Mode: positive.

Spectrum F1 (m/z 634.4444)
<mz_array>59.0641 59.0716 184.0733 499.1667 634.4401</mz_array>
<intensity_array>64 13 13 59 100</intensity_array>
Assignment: Best ion formula, uncertain: C33H65NO8P+. tR 2.8 min.

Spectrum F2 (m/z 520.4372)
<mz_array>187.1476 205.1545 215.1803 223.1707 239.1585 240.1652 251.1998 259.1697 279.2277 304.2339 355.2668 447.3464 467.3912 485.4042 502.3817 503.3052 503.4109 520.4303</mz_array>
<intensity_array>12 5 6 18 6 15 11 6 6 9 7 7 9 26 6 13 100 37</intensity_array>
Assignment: Formula candidates: C32H58NO4+, score 0.55. If right, neutral C32H54O4, [M+NH4]+. If C32H58NO4+: peaks explained: 503.4109 C32H55O4+, 467.3912 C32H51O2+, 447.3464 C28H47O4+, 259.1697 C17H23O2+, 251.1998 C16H27O2+, 223.1707 C14H23O2+, 215.1803 C16H23+, 187.1476 C14H19+. Neutral losses: NH3 to 503.4109. tR 2.9 min.

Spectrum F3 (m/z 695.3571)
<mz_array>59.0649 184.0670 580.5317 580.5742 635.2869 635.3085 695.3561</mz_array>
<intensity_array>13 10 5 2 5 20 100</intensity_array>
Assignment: Best ion formula, uncertain: C35H57N2O8P2+. This ion alone may not settle the call. tR 2.8 min.

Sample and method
Species: Homo sapiens
Method: QTOF positive mode
Material: plasma
Project: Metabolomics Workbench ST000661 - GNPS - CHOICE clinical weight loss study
